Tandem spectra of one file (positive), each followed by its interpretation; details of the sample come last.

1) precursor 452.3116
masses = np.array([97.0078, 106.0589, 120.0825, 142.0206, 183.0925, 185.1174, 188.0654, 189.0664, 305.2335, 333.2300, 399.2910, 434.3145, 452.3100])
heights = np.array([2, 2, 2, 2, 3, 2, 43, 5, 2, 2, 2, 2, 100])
annotation = ["", "", "", "", "", "C10H17O3+", "C9H11NNaO2+", "", "", "", "", "", "C27H43NNaO3+ (precursor)"]
-> Likely formula C27H43NO3 ([M+Na]+, ion C27H43NNaO3+). Class: Carboxylic acids and derivatives. Another ion of the same compound would help confirm this. Confidence 0.85. Retention time: 7.6 min.

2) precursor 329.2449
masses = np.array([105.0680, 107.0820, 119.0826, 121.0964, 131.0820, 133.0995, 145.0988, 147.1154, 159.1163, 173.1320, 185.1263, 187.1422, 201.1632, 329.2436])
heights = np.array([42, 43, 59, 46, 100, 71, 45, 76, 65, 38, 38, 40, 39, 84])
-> Composition C22H33O2+; not identified further. Retention time: 7.2 min.

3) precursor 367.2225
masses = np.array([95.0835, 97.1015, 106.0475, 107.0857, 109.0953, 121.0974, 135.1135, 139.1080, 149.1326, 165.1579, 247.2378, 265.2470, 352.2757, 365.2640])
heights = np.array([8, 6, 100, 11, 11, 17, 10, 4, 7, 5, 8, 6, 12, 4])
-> Fragments with one fitting formula: 149.1326 C11H17+, 107.0857 C8H11+, 106.0475 C3H8NO3+, 97.1015 C7H13+. Retention time: 6.6 min.

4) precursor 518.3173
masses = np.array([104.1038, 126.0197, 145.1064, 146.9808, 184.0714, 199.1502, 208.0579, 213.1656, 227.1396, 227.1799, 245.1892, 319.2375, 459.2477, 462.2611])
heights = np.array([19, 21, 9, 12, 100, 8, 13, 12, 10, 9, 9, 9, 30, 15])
annotation = ["", "", "", "C2H5NaO4P+", "", "", "", "", "", "", "C17H25O+", "", "C21H41NaO7P+ (loss of C3H9N)", ""]
-> Composition C24H50NNaO7P+; not identified further. Class: Glycerophospholipids. This scan alone may not settle the call. Confidence 0.92. Retention time: 6.0 min.

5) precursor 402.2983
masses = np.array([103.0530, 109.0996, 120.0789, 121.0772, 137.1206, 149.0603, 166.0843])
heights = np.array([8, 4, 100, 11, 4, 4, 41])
annotation = ["C8H7+", "C8H13+", "C8H10N+", "", "", "", "C9H12NO2+"]
-> Tentatively the lipid FA 16:1 amide of phenylalanine (C25H39NO3, [M+H]+). Confidence 0.66. Retention time: 7.1 min.

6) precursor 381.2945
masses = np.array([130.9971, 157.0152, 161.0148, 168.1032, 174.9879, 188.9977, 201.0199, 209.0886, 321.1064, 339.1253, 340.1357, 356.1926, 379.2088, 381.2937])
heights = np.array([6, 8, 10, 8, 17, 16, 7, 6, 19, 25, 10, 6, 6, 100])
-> Composition C21H42NaO4+; not identified further. Another ion of the same compound would help confirm this. Retention time: 7.6 min.

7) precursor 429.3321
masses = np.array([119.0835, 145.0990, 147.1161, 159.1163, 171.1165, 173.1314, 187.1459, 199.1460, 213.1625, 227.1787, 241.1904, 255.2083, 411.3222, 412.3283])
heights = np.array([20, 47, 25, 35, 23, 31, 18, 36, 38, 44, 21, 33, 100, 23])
annotation = ["C9H11+", "C11H13+", "C11H15+", "C12H15+", "C13H15+", "C13H17+", "C14H19+", "C15H19+", "C16H21+", "C17H23+", "", "C19H27+", "C28H43O2+ (loss of H2O)", ""]
-> Tentatively CC(CCCC(C)C1CCC2C3C(O)CC4CC(O)CCC4(C)C3CC(O)C12C)CC(=O)O or a related isomer (C28H48O5, [M+H-2H2O]+). Class: Steroids and steroid derivatives. Confidence 0.51. Retention time: 6.5 min.

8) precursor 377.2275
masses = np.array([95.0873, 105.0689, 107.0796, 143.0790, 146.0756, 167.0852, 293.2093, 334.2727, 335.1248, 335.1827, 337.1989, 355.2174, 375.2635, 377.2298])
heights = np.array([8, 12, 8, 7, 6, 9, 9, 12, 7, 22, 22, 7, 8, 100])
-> Tentative composition C20H34NaO5+. This scan alone may not settle the call. Retention time: 6.2 min.

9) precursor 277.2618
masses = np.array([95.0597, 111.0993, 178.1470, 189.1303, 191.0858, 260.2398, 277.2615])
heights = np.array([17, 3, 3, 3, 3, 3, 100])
annotation = ["C5H7N2+", "", "", "", "", "", "C18H33N2+ (precursor)"]
-> Tentative composition C18H33N2+. This scan alone may not settle the call. Confidence 0.75. Retention time: 8.1 min.

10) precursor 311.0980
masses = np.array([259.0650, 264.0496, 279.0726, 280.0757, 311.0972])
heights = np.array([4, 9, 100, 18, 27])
annotation = ["", "", "C14H10F3N2O+ (loss of CH4O)", "", "C15H14F3N2O2+ (precursor)"]
-> Tentatively COC(=O)c1cccnc1Nc1cccc(C(F)(F)F)c1C (C15H13F3N2O2, [M+H]+). Confidence 0.70. Retention time: 6.3 min.
Ranked candidates for C15H13F3N2O2 [M+H]+: COC(=O)c1cccnc1Nc1cccc(C(F)(F)F)c1C: 0.70 | something else: 0.30

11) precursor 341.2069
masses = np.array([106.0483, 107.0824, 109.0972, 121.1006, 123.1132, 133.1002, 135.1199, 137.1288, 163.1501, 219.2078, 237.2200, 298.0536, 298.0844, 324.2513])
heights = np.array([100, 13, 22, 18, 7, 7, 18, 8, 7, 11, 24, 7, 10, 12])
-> Tentative composition C20H30NaO3+. Another ion of the same compound would help confirm this. Much of the strong signal is not assigned to this ion. Retention time: 6.1 min.

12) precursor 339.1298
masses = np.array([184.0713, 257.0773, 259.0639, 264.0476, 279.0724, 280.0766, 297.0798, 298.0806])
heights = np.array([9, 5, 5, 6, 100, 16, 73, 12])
annotation = ["", "", "C14H9F2N2O+ (loss of C3H9FO)", "", "C14H10F3N2O+ (loss of C3H8O)", "", "C14H12F3N2O2+ (loss of C3H6)", ""]
-> Tentative composition C17H18F3N2O2+. Confidence 0.65. Retention time: 8.2 min.
Ranked candidates for C17H17F3N2O2 [M+H]+: Cc1c(Nc2ncccc2C(=O)OC(C)C)cccc1C(F)(F)F: 0.24 | something else: 0.76

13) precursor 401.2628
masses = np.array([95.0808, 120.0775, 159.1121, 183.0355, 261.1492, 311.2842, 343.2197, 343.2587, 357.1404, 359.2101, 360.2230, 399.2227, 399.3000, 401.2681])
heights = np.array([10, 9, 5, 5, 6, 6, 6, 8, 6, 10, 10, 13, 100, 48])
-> Tentative composition C25H37O4+. This scan alone may not settle the call. Much of the strong signal is not assigned to this ion. Retention time: 6.9 min.

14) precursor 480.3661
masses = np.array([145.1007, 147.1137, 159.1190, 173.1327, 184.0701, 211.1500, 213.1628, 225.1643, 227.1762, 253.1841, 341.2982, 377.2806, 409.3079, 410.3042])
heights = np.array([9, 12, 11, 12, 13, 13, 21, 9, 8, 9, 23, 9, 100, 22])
annotation = ["C11H13+", "", "", "C13H17+", "", "", "C16H21+", "", "C17H23+", "", "", "C27H37O+", "C28H41O2+ (loss of H9NO3)", "C27H40NO2+ (loss of CH10O3)"]
-> Tentative composition C28H50NO5+. Class: Steroids and steroid derivatives. Confidence 0.85. Retention time: 6.4 min.

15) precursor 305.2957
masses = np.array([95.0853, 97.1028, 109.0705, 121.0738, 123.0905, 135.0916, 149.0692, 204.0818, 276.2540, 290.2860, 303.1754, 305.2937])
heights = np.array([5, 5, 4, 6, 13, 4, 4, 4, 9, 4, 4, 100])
annotation = ["C7H11+", "", "", "C7H9N2+", "C7H11N2+", "C8H11N2+", "", "", "", "", "", "C20H37N2+ (precursor)"]
-> Tentative composition C20H37N2+. This scan alone may not settle the call. Confidence 0.85. Retention time: 8.5 min.
Ranked candidates for C20H36N2 [M+H]+: 4-N-tetradecylbenzene-1,4-diamine, CCCCCCCCCCCCCCNc1ccc(N)cc1: 0.31 | something else: 0.69

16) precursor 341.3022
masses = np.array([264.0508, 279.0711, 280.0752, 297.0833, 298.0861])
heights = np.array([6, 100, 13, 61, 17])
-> Tentative composition C21H41O3+. This scan alone may not settle the call. Much of the strong signal is not assigned to this ion. Retention time: 7.7 min.

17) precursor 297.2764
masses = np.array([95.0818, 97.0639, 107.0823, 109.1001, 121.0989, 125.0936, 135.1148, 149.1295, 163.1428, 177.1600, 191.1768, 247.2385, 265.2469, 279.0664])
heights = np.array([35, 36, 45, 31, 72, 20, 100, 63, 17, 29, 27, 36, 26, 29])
annotation = ["", "C6H9O+", "", "C8H13+", "C9H13+", "C8H13O+", "C10H15+", "", "", "", "", "C18H31+ (loss of CH6O2)", "", ""]
-> Tentatively the lipid FA 18:1 methyl ester (C19H36O2, [M+H]+). This scan alone may not settle the call. Confidence 0.65. Retention time: 8.3 min.

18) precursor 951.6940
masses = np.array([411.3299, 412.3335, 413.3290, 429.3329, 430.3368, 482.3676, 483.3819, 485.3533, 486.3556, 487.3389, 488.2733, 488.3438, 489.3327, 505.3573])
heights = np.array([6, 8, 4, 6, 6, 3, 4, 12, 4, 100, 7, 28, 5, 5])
annotation = ["", "", "", "", "", "", "", "C29H50NaO4+", "", "", "", "", "", "C32H50NaO3+"]
-> Tentative composition C56H96NaO10+. Another ion of the same compound would help confirm this. Confidence 0.66. Retention time: 6.5 min.

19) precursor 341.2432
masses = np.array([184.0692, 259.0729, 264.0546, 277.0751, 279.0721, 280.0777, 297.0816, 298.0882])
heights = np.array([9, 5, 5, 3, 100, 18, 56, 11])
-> Composition C21H34NaO2+; not identified further. Another ion of the same compound would help confirm this. Much of the strong signal is not assigned to this ion. Retention time: 8.0 min.

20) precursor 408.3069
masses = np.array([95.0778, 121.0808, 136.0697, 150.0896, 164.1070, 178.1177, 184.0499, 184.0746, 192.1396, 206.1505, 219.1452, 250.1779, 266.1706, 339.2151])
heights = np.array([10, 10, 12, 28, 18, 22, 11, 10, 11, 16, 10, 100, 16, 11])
annotation = ["", "", "", "C9H12NO+", "C10H14NO+", "", "", "C12H10NO+", "", "C13H20NO+", "", "C15H24NO2+", "C15H24NO3+", ""]
-> Tentative composition C24H42NO4+. This scan alone may not settle the call. Confidence 0.57. Retention time: 7.6 min.

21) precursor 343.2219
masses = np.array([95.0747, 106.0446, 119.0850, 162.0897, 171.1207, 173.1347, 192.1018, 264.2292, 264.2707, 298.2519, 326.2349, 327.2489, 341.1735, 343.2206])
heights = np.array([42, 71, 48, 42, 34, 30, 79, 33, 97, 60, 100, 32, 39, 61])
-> Fragments with one fitting formula: 119.0850 C9H11+. Retention time: 6.1 min.

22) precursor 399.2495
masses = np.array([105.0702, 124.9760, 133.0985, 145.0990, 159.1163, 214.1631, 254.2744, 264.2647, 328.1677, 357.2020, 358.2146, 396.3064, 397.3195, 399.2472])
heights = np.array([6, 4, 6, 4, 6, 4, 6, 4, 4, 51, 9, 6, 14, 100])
annotation = ["C8H9+", "", "", "C11H13+", "C12H15+", "", "", "", "", "C15H34O7P+ (loss of C3H6)", "", "", "", "C18H40O7P+ (precursor)"]
-> Tentatively Tri(butoxyethyl)phosphate, CCCCOCCOP(=O)(OCCOCCCC)OCCOCCCC (C18H39O7P, [M+H]+). Class: Organic phosphoric acids and derivatives. This scan alone may not settle the call. Confidence 0.54. Retention time: 6.2 min.
Ranked candidates for C18H39O7P [M+H]+: Tri(butoxyethyl)phosphate, CCCCOCCOP(=O)(OCCOCCCC)OCCOCCCC: 0.61 | tris[1-(2-methylpropoxy)ethyl] phosphate, CC(C)COC(C)OP(=O)(OC(C)OCC(C)C)OC(C)OCC(C)C: 0.17 | something else: 0.22

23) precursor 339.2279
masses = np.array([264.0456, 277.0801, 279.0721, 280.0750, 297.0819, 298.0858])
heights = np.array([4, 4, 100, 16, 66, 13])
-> Tentative composition C21H32NaO2+. Another ion of the same compound would help confirm this. Much of the strong signal is not assigned to this ion. Retention time: 7.7 min.

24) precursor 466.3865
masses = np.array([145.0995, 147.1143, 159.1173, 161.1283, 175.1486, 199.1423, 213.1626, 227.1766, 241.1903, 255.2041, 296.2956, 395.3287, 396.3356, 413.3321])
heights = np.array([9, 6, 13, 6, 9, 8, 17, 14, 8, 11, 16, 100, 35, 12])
annotation = ["C11H13+", "C11H15+", "", "", "", "", "C16H21+", "C17H23+", "", "", "", "C28H43O+ (loss of H9NO3)", "", ""]
-> Likely formula C28H48O4 ([M+NH4]+, ion C28H52NO4+). Class: Steroids and steroid derivatives. Confidence 0.84. Retention time: 6.3 min.

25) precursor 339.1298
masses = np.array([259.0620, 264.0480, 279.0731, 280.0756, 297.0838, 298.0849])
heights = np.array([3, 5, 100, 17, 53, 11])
annotation = ["", "", "C14H10F3N2O+ (loss of C3H8O)", "", "C14H12F3N2O2+ (loss of C3H6)", ""]
-> Tentative composition C17H18F3N2O2+. Confidence 0.65. Retention time: 7.8 min.
Ranked candidates for C17H17F3N2O2 [M+H]+: Cc1c(Nc2ncccc2C(=O)OC(C)C)cccc1C(F)(F)F: 0.24 | something else: 0.76

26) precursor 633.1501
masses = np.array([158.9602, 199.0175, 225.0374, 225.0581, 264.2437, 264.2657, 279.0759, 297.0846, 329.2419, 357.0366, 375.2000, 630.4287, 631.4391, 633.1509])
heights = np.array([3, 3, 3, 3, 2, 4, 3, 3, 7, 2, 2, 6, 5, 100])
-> Likely siloxane background ion. This scan alone may not settle the call. Confidence 0.93. Retention time: 8.1 min.

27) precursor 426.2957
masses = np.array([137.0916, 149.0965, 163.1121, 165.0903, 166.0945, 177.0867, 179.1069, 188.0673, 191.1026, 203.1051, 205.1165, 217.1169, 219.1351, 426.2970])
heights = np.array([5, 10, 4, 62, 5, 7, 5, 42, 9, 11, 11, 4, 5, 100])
annotation = ["C7H14NaO+", "", "", "C10H13O2+", "", "C9H14NaO2+", "C11H15O2+", "", "C10H16NaO2+", "C13H15O2+", "C11H18NaO2+", "C12H18NaO2+", "", "C25H41NNaO3+ (precursor)"]
-> Tentatively Phe-C16:0, CCCCCCCCCCCCCCCC(=O)NC(Cc1ccccc1)C(=O)O or a related isomer (C25H41NO3, [M+Na]+). Another ion of the same compound would help confirm this. Confidence 0.58. Retention time: 7.5 min.

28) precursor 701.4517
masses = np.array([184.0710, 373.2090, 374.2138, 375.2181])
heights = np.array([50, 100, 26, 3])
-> Tentatively the lipid PC 27:1;O (C35H68NO9P, [M+Na]+). The selected precursor is its M+1 isotope peak. Confidence 0.56. Retention time: 7.2 min.

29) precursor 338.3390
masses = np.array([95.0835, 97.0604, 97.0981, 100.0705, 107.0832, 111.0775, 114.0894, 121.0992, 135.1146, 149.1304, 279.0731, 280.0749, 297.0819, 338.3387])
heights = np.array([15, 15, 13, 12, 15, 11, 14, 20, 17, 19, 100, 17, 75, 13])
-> Tentative composition C22H44NO+. Much of the strong signal is not assigned to this ion. Retention time: 8.3 min.

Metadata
Source given for the study: animalia
MS platform: maXis
Preparation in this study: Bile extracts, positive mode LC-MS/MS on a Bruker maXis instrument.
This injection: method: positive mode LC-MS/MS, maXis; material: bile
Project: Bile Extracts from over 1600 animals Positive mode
